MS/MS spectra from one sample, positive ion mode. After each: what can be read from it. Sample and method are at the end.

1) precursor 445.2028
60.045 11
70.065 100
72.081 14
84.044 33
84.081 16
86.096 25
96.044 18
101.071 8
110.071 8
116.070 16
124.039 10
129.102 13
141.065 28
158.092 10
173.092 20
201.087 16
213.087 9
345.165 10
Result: Candidate ion formulas, none certain: C17H29N6O8+, score 0.45. Fragments with one fitting formula: 173.092 C7H13N2O3+, 158.092 C6H12N3O2+, 141.065 C6H9N2O2+, 129.102 C6H13N2O+, 124.039 C6H6NO2+, 116.070 C5H10NO2+, 110.071 C5H8N3+, 101.071 C4H9N2O+, 96.044 C5H6NO+, 86.096 C5H12N+, 84.081 C5H10N+, 84.044 C4H6NO+, 72.081 C4H10N+, 70.065 C4H8N+, 60.045 C2H6NO+. Often a marker: 86.096 (leucine or isoleucine immonium), 84.081 (lysine or pipecolate immonium), 84.044 (glutamate or glutamine fragment); isomers are possible. Retention 0.8 min.

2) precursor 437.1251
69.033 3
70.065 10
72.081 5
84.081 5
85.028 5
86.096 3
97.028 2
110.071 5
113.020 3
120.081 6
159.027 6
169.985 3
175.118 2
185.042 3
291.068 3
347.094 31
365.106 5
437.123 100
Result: Candidate ion formulas, none certain: C13H21N6O11+, score 0.12. Fragments with one fitting formula: 120.081 C8H10N+, 110.071 C5H8N3+, 97.028 C5H5O2+, 86.096 C5H12N+, 85.028 C4H5O2+, 84.081 C5H10N+, 72.081 C4H10N+, 70.065 C4H8N+, 69.033 C4H5O+. Often a marker: 120.081 (phenylalanine immonium), 110.071 (histidine immonium), 84.081 (lysine or pipecolate immonium); isomers are possible. Retention 0.5 min.

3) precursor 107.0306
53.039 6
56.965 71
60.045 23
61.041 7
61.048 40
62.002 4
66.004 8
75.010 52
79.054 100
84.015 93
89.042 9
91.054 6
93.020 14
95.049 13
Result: Unknown. Retention 0.3 min.

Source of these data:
Organism: Mus musculus
Instrument: Q Exactive
Sample: time: 12 days; stomach position: right; method: C8 reverse phase, positive ESI, Q Exactive Plus, ddMS2; health: Chagas disease (infected); material: stomach tissue
Title: Mice GIMap Stomach Positive
Repository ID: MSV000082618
